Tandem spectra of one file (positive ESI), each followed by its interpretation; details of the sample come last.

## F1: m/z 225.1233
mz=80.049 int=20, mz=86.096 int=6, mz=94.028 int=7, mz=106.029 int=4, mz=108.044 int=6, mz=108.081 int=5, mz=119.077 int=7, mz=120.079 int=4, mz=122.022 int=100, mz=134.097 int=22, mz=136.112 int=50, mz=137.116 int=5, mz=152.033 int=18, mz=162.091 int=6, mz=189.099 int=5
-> C11H17N2O3+; most likely C11H16N2O3 as [M+H]+. No structure assigned. Elutes at 129 s.
Candidates for C11H16N2O3 [M+H]+, with the chance of each: NCCCCCn1c(C=O)ccc1C(=O)O (in silico) 0.17; other 0.83
Fragment ions: 162.091 = C10H12NO+ loss of CH5NO2; 152.033 = C7H6NO3+ loss of C4H11N; 136.112 = C9H14N+ loss of C2H3NO3; 134.097 = C9H12N+ loss of C2H5NO3; 122.022 = C6H4NO2+; 120.079 = C8H10N+; 108.081 = C7H10N+; 108.044 = C6H6NO+; 106.029 = C6H4NO+; 94.028 = C5H4NO+; 86.096 = C5H12N+; 80.049 = C5H6N+

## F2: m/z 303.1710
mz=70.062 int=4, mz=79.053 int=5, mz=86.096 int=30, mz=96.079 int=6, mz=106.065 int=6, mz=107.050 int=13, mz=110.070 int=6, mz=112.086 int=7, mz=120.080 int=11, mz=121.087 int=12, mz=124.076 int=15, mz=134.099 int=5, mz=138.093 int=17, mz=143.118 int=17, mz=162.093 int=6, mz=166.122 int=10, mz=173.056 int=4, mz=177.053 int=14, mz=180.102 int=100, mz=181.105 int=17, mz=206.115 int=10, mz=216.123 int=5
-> Tentative composition C17H23N2O3+. A better scan would help confirm this. Elutes at 180 s.
Fragment ions: 206.115 = C12H16NO2+ loss of C5H7NO; 180.102 = C10H14NO2+; 177.053 = C10H9O3+; 166.122 = C10H16NO+; 143.118 = C7H15N2O+; 124.076 = C7H10NO+; 121.087 = C5H13O3+; 120.080 = C8H10N+; 107.050 = C7H7O+; 106.065 = C7H8N+; 96.079 = C6H10N+; 86.096 = C5H12N+; 79.053 = C6H7+

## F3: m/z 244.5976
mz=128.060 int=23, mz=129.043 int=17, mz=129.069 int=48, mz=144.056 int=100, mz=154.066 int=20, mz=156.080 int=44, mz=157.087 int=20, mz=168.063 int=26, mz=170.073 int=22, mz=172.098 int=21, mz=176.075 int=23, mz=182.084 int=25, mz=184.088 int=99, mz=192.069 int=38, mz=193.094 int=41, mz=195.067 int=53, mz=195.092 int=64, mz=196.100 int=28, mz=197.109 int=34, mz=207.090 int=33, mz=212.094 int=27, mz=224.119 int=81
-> Not annotated. Elutes at 190 s.

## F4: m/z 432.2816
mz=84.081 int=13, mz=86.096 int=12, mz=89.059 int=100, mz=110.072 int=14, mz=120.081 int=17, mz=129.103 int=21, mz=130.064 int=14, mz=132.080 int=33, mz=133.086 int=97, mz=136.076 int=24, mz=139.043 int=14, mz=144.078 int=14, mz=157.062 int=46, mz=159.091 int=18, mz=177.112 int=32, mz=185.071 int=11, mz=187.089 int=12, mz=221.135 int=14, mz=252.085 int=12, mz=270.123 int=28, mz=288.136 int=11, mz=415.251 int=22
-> Tentative composition C18H42NO10+. A better scan would help confirm this. Elutes at 177 s.
Fragment ions: 415.251 = C18H39O10+ loss of NH3; 177.112 = C8H17O4+; 136.076 = C8H10NO+; 133.086 = C6H13O3+; 132.080 = C9H10N+; 130.064 = C9H8N+; 120.081 = C8H10N+; 89.059 = C4H9O2+; 86.096 = C5H12N+; 84.081 = C5H10N+

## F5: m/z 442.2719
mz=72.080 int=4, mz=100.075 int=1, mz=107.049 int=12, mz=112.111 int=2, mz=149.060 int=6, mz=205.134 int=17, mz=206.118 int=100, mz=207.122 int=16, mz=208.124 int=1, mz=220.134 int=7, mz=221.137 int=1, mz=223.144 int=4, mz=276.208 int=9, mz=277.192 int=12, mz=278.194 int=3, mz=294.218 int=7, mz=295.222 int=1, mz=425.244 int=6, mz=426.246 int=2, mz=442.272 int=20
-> C25H36N3O4+; most likely C25H35N3O4 as [M+H]+. No structure assigned. Likely class: Phenols. Elutes at 185 s.
Candidates for C25H35N3O4 [M+H]+, with the chance of each: NCCCCN(CCCNC(=O)CCc1ccc(O)cc1)C(=O)CCc1ccc(O)cc1 (in silico) 0.11; O=C(CCc1ccc(O)cc1)NCCCCNCCCNC(=O)CCc1ccc(O)cc1 (in silico) 0.05; other 0.84
Fragment ions: 442.272 = precursor; 425.244 = C25H33N2O4+ loss of NH3; 220.134 = C13H18NO2+; 206.118 = C12H16NO2+; 205.134 = C12H17N2O+; 149.060 = C9H9O2+; 107.049 = C7H7O+

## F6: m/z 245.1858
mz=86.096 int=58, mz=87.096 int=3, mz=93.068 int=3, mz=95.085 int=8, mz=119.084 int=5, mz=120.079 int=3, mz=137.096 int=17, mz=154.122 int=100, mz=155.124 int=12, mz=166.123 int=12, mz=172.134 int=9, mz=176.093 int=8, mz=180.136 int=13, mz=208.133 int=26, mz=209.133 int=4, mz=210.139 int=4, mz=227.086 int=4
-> Tentative composition C12H25N2O3+. Likely class: Carboxylic acids and derivatives. Elutes at 147 s.
Fragment ions: 172.134 = C9H18NO2+ loss of C3H7NO; 166.123 = C10H16NO+ loss of C2H9NO2; 154.122 = C9H16NO+ loss of C3H9NO2; 137.096 = C9H13O+; 119.084 = C9H11+; 95.085 = C7H11+; 86.096 = C5H12N+

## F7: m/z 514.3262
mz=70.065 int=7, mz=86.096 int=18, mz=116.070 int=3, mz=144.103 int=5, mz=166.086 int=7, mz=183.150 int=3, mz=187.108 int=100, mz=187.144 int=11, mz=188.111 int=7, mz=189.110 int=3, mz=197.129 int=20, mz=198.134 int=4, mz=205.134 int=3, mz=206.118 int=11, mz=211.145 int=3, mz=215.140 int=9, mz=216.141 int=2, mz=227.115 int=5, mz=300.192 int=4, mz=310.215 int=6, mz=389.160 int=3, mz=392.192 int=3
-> Tentative composition C24H44N5O7+. Elutes at 193 s.
Fragment ions: 310.215 = C21H28NO+; 300.192 = C14H26N3O4+; 215.140 = C10H19N2O3+; 206.118 = C12H16NO2+; 197.129 = C10H17N2O2+; 187.144 = C9H19N2O2+; 187.108 = C8H15N2O3+; 166.086 = C9H12NO2+; 86.096 = C5H12N+; 70.065 = C4H8N+

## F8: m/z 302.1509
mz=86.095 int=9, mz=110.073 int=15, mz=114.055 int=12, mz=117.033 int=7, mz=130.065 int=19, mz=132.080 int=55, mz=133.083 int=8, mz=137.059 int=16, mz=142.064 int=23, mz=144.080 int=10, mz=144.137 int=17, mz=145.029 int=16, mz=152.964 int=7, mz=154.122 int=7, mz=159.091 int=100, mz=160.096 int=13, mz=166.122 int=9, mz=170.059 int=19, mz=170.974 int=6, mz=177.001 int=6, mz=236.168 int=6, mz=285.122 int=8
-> [M+H]+ of C16H19N3O3; probably trp-pro, NC(Cc1c[nH]c2ccccc12)C(=O)N1CCCC1C(=O)O or a near isomer. Likely class: Carboxylic acids and derivatives. Elutes at 162 s.
Candidates for C16H19N3O3 [M+H]+, with the chance of each: trp-pro, NC(Cc1c[nH]c2ccccc12)C(=O)N1CCCC1C(=O)O 0.80; other 0.20
Fragment ions: 285.122 = C16H17N2O3+ loss of NH3; 170.059 = C11H8NO+; 166.122 = C10H16NO+; 159.091 = C10H11N2+; 154.122 = C9H16NO+; 145.029 = C9H5O2+; 144.080 = C10H10N+; 142.064 = C10H8N+; 137.059 = C8H9O2+; 132.080 = C9H10N+; 130.065 = C9H8N+; 117.033 = C8H5O+; 114.055 = C5H8NO2+; 86.095 = C5H12N+

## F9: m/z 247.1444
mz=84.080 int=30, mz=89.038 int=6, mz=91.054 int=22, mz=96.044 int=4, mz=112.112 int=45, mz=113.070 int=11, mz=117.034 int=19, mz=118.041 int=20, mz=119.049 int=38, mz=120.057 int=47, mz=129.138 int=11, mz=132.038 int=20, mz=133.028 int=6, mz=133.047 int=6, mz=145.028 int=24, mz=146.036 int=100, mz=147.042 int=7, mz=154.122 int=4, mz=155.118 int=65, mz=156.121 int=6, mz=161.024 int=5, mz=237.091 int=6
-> Formula candidates: C14H19N2O2+ 0.74. Assuming C14H19N2O2+: assigned ions: 155.118 C8H15N2O+, 154.122 C9H16NO+, 145.028 C9H5O2+, 133.028 C8H5O2+, 119.049 C8H7O+, 117.034 C8H5O+, 113.070 C5H9N2O+, 112.112 C7H14N+, 96.044 C5H6NO+, 91.054 C7H7+, 89.038 C7H5+, 84.080 C5H10N+. Elutes at 177 s.

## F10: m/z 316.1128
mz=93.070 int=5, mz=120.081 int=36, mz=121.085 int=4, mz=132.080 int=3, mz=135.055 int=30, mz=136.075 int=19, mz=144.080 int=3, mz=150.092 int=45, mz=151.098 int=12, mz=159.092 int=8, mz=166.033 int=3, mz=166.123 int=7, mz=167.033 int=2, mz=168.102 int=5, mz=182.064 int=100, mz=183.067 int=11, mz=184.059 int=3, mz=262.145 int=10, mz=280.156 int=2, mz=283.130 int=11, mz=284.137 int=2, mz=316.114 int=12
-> Likely 5-O-Desmethyl Omeprazole Sulfide, COc1c(C)cnc(CSc2nc3ccc(O)cc3[nH]2)c1C (C16H17N3O2S, [M+H]+). Likely class: Benzimidazoles. Elutes at 184 s.
Candidates for C16H17N3O2S [M+H]+, with the chance of each: 5-O-Desmethyl Omeprazole Sulfide, COc1c(C)cnc(CSc2nc3ccc(O)cc3[nH]2)c1C 0.75; other 0.25
Fragment ions: 316.114 = precursor; 182.064 = C9H12NOS+ (piece *SCc1ncc(C)c(OC)c1C); 168.102 = C9H14NO2+; 159.092 = C10H11N2+; 150.092 = C9H12NO+ (piece *Cc1ncc(C)c(OC)c1C); 136.075 = C8H10NO+ (piece *c1ncc(C)c(OC)c1C); 135.055 = C7H7N2O+ (piece *c1nc2ccc(O)cc2[nH]1); 120.081 = C8H10N+; 93.070 = C7H9+

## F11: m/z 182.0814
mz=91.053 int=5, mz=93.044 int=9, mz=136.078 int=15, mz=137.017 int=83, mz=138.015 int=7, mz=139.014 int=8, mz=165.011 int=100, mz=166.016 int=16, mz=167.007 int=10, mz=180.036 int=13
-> Tentative composition C9H12NO3+. Much of the strong signal is not assigned to this ion. Elutes at 188 s.

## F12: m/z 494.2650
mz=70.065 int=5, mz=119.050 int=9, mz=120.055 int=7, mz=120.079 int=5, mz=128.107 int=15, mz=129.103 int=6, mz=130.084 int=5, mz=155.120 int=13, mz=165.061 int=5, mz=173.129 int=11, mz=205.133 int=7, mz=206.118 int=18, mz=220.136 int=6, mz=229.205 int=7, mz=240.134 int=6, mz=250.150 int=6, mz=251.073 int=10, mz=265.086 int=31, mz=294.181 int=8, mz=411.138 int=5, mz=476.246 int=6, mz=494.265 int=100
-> C26H37N3NaO5+; most likely C26H37N3O5 as [M+Na]+. No structure assigned. Likely class: Phenols. Another ion of the same compound would help confirm this. Elutes at 189 s.
Fragment ions: 494.265 = precursor; 476.246 = C26H35N3NaO4+ loss of H2O; 265.086 = C17H13O3+; 250.150 = C11H21N3NaO2+; 206.118 = C12H16NO2+; 205.133 = C12H17N2O+; 130.084 = C6H12NO2+; 129.103 = C6H13N2O+; 128.107 = C7H14NO+; 120.055 = C6H6N3+; 119.050 = C8H7O+; 70.065 = C4H8N+

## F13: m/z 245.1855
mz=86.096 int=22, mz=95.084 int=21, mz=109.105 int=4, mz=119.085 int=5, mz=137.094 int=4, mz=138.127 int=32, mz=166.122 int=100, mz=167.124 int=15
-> C12H25N2O3+; most likely C12H24N2O3 as [M+H]+. No structure assigned. Likely class: Carboxylic acids and derivatives. Elutes at 114 s.
Fragment ions: 166.122 = C10H16NO+ loss of C2H9NO2; 138.127 = C9H16N+; 119.085 = C9H11+; 95.084 = C7H11+; 86.096 = C5H12N+

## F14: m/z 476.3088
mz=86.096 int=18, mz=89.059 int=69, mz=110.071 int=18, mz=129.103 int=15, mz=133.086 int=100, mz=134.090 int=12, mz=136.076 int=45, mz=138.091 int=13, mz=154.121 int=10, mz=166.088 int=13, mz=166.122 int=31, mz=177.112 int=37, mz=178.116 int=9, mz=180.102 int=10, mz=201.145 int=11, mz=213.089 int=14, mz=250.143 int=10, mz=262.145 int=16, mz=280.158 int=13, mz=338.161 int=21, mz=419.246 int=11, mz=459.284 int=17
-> Tentative composition C20H46NO11+. A better scan would help confirm this. Elutes at 185 s.
Fragment ions: 250.143 = C14H20NO3+; 213.089 = C14H13O2+; 180.102 = C10H14NO2+; 177.112 = C8H17O4+; 166.122 = C10H16NO+; 154.121 = C9H16NO+; 133.086 = C6H13O3+; 89.059 = C4H9O2+

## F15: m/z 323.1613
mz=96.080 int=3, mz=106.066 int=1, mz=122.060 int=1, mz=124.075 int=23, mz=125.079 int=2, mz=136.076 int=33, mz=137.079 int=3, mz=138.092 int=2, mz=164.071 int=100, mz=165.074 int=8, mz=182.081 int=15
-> Tentative composition C16H23N2O5+. Elutes at 187 s.
Fragment ions: 182.081 = C9H12NO3+; 164.071 = C9H10NO2+; 136.076 = C8H10NO+; 124.075 = C7H10NO+

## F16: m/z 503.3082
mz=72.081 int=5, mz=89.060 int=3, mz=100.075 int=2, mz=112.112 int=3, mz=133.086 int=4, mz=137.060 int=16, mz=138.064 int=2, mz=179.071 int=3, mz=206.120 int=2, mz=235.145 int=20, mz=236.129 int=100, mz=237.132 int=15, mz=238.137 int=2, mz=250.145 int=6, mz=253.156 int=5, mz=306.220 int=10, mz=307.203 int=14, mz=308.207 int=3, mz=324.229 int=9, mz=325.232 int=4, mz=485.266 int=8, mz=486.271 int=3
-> Ion formula C22H47O12+; adduct and structure open. A better scan would help confirm this. Much of the strong signal is not assigned to this ion. Elutes at 192 s.

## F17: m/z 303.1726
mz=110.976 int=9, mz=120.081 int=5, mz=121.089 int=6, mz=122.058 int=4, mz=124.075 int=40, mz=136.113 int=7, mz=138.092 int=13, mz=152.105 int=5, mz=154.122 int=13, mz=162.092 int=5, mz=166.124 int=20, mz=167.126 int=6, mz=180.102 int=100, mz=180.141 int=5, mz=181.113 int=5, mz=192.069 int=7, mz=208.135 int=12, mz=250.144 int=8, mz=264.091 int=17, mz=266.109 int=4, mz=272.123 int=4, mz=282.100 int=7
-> Tentative composition C22H23O+. May be an in-source fragment. Much of the strong signal is not assigned to this ion. Elutes at 206 s.

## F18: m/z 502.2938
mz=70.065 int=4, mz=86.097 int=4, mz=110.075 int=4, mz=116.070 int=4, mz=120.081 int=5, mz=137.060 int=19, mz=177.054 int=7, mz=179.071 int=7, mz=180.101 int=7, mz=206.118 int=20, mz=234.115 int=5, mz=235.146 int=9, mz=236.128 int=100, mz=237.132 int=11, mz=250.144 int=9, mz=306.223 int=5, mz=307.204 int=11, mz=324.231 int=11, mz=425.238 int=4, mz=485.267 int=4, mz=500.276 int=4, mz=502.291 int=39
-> Tentative composition C27H40N3O6+. Elutes at 194 s.
Candidates for C27H39N3O6 [M+H]+, with the chance of each: COc1cc(CCC(=O)NCCCN(CCCCN)C(=O)CCc2ccc(O)c(OC)c2)ccc1O (in silico) 0.09; COc1cc(CCC(=O)NCCCCNCCCNC(=O)CCc2ccc(O)c(OC)c2)ccc1O (in silico) 0.04; other 0.87
Fragment ions: 502.291 = precursor; 425.238 = C25H33N2O4+ loss of C2H7NO2; 324.231 = C22H30NO+; 307.204 = C22H27O+; 306.223 = C22H28N+; 250.144 = C14H20NO3+; 236.128 = C13H18NO3+; 235.146 = C18H19+; 206.118 = C12H16NO2+; 180.101 = C10H14NO2+; 179.071 = C10H11O3+; 177.054 = C10H9O3+; 137.060 = C8H9O2+; 120.081 = C8H10N+; 116.070 = C5H10NO2+; 70.065 = C4H8N+

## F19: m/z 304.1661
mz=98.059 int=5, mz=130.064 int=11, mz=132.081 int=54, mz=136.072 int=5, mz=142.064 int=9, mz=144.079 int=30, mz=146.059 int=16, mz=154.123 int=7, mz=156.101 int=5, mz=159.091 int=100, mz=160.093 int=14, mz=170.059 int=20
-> [M+H]+ of C16H21N3O3; probably tryptophylvaline, CC(C)C(NC(=O)C(N)Cc1c[nH]c2ccccc12)C(=O)O or a near isomer. Likely class: Carboxylic acids and derivatives. Elutes at 146 s.
Candidates for C16H21N3O3 [M+H]+, with the chance of each: tryptophylvaline, CC(C)C(NC(=O)C(N)Cc1c[nH]c2ccccc12)C(=O)O 0.71; other 0.29
Fragment ions: 170.059 = C11H8NO+; 159.091 = C10H11N2+; 156.101 = C8H14NO2+; 154.123 = C9H16NO+; 146.059 = C9H8NO+; 144.079 = C10H10N+; 142.064 = C10H8N+; 136.072 = C3H10N3O3+; 132.081 = C9H10N+; 130.064 = C9H8N+; 98.059 = C5H8NO+

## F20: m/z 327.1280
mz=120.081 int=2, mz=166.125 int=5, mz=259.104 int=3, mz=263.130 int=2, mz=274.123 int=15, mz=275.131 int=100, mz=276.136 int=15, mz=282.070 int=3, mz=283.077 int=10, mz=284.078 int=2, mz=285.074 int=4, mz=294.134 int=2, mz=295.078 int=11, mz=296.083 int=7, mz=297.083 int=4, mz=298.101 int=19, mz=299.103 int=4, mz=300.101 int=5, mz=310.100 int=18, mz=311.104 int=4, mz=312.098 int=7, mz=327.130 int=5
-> C19H20ClN2O+; most likely C19H19ClN2O as [M+H]+. No structure assigned. Elutes at 195 s.

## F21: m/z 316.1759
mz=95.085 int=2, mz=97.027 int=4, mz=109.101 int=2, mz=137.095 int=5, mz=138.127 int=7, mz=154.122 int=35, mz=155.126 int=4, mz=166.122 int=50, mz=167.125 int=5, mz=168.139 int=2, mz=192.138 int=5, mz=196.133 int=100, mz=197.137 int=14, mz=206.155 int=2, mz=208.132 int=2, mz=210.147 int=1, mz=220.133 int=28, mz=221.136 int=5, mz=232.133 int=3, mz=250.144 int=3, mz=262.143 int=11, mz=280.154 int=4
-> C15H26NO6+; most likely C15H25NO6 as [M+H]+. No structure assigned. Elutes at 170 s.
Fragment ions: 280.154 = C15H22NO4+ loss of 2 H2O; 262.143 = C15H20NO3+ loss of 3 H2O; 220.133 = C13H18NO2+ loss of C2H8O4; 196.133 = C11H18NO2+; 192.138 = C12H18NO+; 166.122 = C10H16NO+; 154.122 = C9H16NO+; 138.127 = C9H16N+; 137.095 = C9H13O+

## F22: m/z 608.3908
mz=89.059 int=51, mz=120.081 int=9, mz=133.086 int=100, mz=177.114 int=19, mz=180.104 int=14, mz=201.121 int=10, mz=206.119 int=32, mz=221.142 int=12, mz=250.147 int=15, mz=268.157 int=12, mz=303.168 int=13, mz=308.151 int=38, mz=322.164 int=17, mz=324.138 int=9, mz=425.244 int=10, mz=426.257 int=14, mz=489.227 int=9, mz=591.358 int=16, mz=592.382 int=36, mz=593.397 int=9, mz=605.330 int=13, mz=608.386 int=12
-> Likely HO-PEG13-OH, OCCOCCOCCOCCOCCOCCOCCOCCOCCOCCOCCOCCOCCO (C26H54O14, [M+NH4]+). A better scan would help confirm this. Elutes at 203 s.
Candidates for C26H54O14 [M+NH4]+, with the chance of each: HO-PEG13-OH, OCCOCCOCCOCCOCCOCCOCCOCCOCCOCCOCCOCCOCCO 0.76; other 0.24
Fragment ions: 608.386 = precursor; 591.358 = C26H55O14+ loss of NH3; 322.164 = C17H24NO5+; 133.086 = C6H13O3+ (piece *CCOCCOCCO); 89.059 = C4H9O2+ (piece *CCOCCO)

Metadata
Sample origin: Homo sapiens
MS platform: maXis
Preparation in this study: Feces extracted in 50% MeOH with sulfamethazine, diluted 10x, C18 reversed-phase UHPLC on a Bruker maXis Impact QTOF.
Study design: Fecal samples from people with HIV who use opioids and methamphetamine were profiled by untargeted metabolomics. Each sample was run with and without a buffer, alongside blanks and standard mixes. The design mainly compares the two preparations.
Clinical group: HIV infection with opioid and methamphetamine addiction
Extract: 50% methanol
Method: C18 RP-UHPLC, Bruker maXis Impact
Material: feces
Treatment: no buffer
Dataset: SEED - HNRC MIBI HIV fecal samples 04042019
